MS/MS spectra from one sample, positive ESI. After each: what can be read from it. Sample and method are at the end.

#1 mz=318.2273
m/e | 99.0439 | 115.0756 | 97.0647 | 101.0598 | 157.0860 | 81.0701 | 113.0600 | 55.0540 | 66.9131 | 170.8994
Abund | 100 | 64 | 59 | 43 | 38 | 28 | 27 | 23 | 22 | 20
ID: Tentative composition C16H32NO5+. Estimated probability 0.83. The spectrum may be mixed. It comes off at 1673 s. CE 30.
Annotated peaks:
m/z 55.0540 C4H7+
m/z 81.0701 C6H9+
m/z 97.0647 C6H9O+
m/z 99.0439 C5H7O2+
m/z 101.0598 C5H9O2+
m/z 113.0600 C6H9O2+
m/z 115.0756 C6H11O2+
m/z 157.0860 C8H13O3+ (C8H19NO2 lost)

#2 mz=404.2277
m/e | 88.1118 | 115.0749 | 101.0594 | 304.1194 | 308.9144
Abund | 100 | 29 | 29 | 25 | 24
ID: By mass alone: 115.0749 C6H11O2+, 101.0594 C5H9O2+, 88.1118 C5H14N+. The spectrum may be mixed. It comes off at 1674 s. CE 30.

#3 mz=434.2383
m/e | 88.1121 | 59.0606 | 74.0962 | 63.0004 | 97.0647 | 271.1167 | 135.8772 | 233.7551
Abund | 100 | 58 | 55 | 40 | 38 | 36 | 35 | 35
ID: Tentative composition C20H36NO9+. This scan alone may not settle the call. Estimated probability 0.80. The spectrum may be mixed. It comes off at 1674 s. CE 30.
Annotated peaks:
m/z 74.0962 C4H12N+
m/z 88.1121 C5H14N+
m/z 97.0647 C6H9O+
m/z 271.1167 C13H19O6+ (C7H17NO3 lost)

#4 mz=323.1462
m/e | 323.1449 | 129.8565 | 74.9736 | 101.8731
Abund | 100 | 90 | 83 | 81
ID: Tentative composition C15H24NaO6+. This scan alone may not settle the call. Some main peaks are unassigned, so the spectrum may be mixed. The spectrum may be mixed. It comes off at 1672 s. CE 30.

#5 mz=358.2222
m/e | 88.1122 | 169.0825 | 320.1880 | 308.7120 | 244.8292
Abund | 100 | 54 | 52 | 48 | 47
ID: Tentative composition C18H32NO6+. This scan alone may not settle the call. The spectrum may be mixed. It comes off at 1673 s. CE 30.

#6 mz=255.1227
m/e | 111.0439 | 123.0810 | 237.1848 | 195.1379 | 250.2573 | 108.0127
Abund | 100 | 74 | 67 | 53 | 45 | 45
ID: Tentative composition C13H19O5+. This scan alone may not settle the call. Estimated probability 0.83. The spectrum may be mixed. It comes off at 1675 s. CE 30.
Chance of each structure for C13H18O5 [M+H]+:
CC(=O)C(CC(=O)O)C1=C(O)CC(C)(C)CC1=O: 0.30
3-(4,4-dimethyl-2,6-dioxocyclohexyl)-4-oxopentanoic acid, CC(=O)C(CC(=O)O)C1C(=O)CC(C)(C)CC1=O: 0.03
other: 0.67
Annotated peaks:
m/z 111.0439 C6H7O2+ (C7H12O3 lost)
m/z 123.0810 C8H11O+ (C5H8O4 lost)

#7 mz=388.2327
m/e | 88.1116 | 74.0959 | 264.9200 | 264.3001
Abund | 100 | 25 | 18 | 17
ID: Tentative composition C19H34NO7+. This scan alone may not settle the call. Estimated probability 0.88. The spectrum may be mixed. It comes off at 1673 s. CE 30.
Annotated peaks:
m/z 74.0959 C4H12N+
m/z 88.1116 C5H14N+

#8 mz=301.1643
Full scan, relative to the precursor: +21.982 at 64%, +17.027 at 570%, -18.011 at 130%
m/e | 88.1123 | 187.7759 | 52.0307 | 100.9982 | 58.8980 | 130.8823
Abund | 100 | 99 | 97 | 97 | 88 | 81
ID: Tentative composition C15H25O6+. Another ion of the same compound would help confirm this. Some main peaks are unassigned, so the spectrum may be mixed. It comes off at 1673 s. CE 30.

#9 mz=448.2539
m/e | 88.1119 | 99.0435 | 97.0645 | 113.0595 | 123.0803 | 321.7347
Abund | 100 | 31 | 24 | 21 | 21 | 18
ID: Tentative composition C21H38NO9+. Estimated probability 0.57. The spectrum may be mixed. It comes off at 1674 s. CE 30.
Annotated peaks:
m/z 88.1119 C5H14N+
m/z 97.0645 C6H9O+
m/z 99.0435 C5H7O2+
m/z 113.0595 C6H9O2+
m/z 123.0803 C8H11O+

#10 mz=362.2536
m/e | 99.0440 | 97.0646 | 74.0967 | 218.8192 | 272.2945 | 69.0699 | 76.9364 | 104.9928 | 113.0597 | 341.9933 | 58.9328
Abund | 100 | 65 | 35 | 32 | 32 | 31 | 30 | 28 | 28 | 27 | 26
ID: The ion is C18H36NO6+. This scan alone may not settle the call. Estimated probability 0.93. The spectrum may be mixed. It comes off at 1672 s. CE 30.
Annotated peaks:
m/z 69.0699 C5H9+
m/z 74.0967 C4H12N+
m/z 97.0646 C6H9O+
m/z 99.0440 C5H7O2+
m/z 113.0597 C6H9O2+

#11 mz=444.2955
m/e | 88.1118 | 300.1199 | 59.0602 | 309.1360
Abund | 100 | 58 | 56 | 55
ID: Tentative composition C23H42NO7+. This scan alone may not settle the call. Estimated probability 0.83. The spectrum may be mixed. It comes off at 1675 s. CE 30.
Annotated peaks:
m/z 88.1118 C5H14N+
m/z 300.1199 C14H20O7+•

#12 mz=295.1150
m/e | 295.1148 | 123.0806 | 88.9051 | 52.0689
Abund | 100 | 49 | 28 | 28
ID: Tentative composition C13H20NaO6+. Another ion of the same compound would help confirm this. The spectrum may be mixed. It comes off at 1675 s. CE 30.

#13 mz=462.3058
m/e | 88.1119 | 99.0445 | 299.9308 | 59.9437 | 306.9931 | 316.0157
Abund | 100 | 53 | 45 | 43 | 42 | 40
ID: Tentative composition C23H44NO8+. Another ion of the same compound would help confirm this. Some main peaks are unassigned, so the spectrum may be mixed. The spectrum may be mixed. It comes off at 1671 s. CE 30.

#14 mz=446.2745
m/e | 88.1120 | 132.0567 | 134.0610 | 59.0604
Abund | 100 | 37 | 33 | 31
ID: Tentative composition C22H40NO8+. Another ion of the same compound would help confirm this. Estimated probability 0.71. The spectrum may be mixed. It comes off at 1673 s. CE 30.
Annotated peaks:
m/z 88.1120 C5H14N+
m/z 132.0567 C9H8O+•

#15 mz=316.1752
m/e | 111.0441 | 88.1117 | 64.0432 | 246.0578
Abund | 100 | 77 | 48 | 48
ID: The ion is C15H26NO6+. This scan alone may not settle the call. Estimated probability 0.94. The spectrum may be mixed. It comes off at 1674 s. CE 30.
Annotated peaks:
m/z 88.1117 C5H14N+
m/z 111.0441 C6H7O2+

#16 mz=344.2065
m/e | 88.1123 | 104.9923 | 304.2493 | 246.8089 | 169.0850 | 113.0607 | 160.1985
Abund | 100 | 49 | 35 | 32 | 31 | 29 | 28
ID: Tentative composition C17H30NO6+. This scan alone may not settle the call. The spectrum may be mixed. It comes off at 1673 s. CE 30.

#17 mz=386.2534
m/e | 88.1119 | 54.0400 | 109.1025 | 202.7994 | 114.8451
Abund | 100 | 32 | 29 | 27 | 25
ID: Tentative composition C20H36NO6+. This scan alone may not settle the call. The spectrum may be mixed. It comes off at 1674 s. CE 30.

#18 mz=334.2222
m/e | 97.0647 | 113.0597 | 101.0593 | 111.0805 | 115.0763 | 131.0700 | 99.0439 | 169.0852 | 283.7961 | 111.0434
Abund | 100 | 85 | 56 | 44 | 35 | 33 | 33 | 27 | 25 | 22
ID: C16H32NO6+; most likely C16H28O6 as [M+NH4]+. No structure assigned. Estimated probability 0.76. The spectrum may be mixed. It comes off at 1672 s. CE 30.
Annotated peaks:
m/z 97.0647 C6H9O+
m/z 99.0439 C5H7O2+
m/z 101.0593 C5H9O2+
m/z 111.0434 C6H7O2+
m/z 111.0805 C7H11O+
m/z 113.0597 C6H9O2+
m/z 131.0700 C6H11O3+
m/z 169.0852 C9H13O3+ (C7H19NO3 lost)

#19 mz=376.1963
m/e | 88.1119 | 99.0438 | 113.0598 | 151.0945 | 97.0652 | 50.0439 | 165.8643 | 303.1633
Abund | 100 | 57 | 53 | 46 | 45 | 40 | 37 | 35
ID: Tentative composition C17H30NO8+. Estimated probability 0.57. The spectrum may be mixed. It comes off at 1673 s. CE 30.
Annotated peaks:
m/z 88.1119 C5H14N+
m/z 97.0652 C6H9O+
m/z 99.0438 C5H7O2+
m/z 113.0598 C6H9O2+

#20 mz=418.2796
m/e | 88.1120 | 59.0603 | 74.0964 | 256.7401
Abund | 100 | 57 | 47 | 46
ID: Tentative composition C21H40NO7+. This scan alone may not settle the call. Estimated probability 0.87. The spectrum may be mixed. It comes off at 1673 s. CE 30.
Annotated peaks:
m/z 74.0964 C4H12N+
m/z 88.1120 C5H14N+

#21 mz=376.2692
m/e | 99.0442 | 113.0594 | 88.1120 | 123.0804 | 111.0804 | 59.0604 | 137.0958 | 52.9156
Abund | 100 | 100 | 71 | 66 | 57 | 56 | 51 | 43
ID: The ion is C19H38NO6+. This scan alone may not settle the call. Estimated probability 0.91. The spectrum may be mixed. It comes off at 1675 s. CE 30.
Annotated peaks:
m/z 88.1120 C5H14N+
m/z 99.0442 C5H7O2+
m/z 111.0804 C7H11O+
m/z 113.0594 C6H9O2+
m/z 123.0804 C8H11O+
m/z 137.0958 C9H13O+

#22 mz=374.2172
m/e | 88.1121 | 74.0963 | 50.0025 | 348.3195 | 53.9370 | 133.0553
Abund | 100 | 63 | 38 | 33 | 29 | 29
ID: Tentative composition C18H32NO7+. This scan alone may not settle the call. Estimated probability 0.87. The spectrum may be mixed. It comes off at 1674 s. CE 30.
Annotated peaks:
m/z 50.0025 C3N+
m/z 74.0963 C4H12N+
m/z 88.1121 C5H14N+

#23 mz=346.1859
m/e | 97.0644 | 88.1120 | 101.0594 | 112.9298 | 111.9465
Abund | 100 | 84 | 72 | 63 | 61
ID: Tentative composition C16H28NO7+. Estimated probability 0.54. The spectrum may be mixed. It comes off at 1675 s. CE 30.
Annotated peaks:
m/z 88.1120 C5H14N+
m/z 97.0644 C6H9O+
m/z 101.0594 C5H9O2+

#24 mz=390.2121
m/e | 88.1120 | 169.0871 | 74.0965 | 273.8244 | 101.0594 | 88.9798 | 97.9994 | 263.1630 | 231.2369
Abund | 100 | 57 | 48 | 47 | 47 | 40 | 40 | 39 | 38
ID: Tentative composition C18H32NO8+. This scan alone may not settle the call. Estimated probability 0.80. The spectrum may be mixed. It comes off at 1673 s. CE 30.
Annotated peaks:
m/z 97.9994 C4H2O3+•
m/z 101.0594 C5H9O2+
m/z 263.1630 C16H23O3+ (C2H9NO5 lost)

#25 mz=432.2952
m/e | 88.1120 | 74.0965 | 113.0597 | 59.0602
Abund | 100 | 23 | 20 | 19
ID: Tentative composition C22H42NO7+. This scan alone may not settle the call. Estimated probability 0.90. The spectrum may be mixed. It comes off at 1672 s. CE 30.
Annotated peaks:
m/z 74.0965 C4H12N+
m/z 88.1120 C5H14N+
m/z 113.0597 C6H9O2+

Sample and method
Organism: Caenorhabditis elegans
Acquired on: Thermo Orbitrap ID-X Tribrid
Sample metadata: medium: NGM plates with OP50, 51 mM NaCl; genotype: wild type; time: day 1 adult; method: positive mode lipidomics, C18; material: whole worms (day 1 adults); sample source: C.Elegans tissue
Project: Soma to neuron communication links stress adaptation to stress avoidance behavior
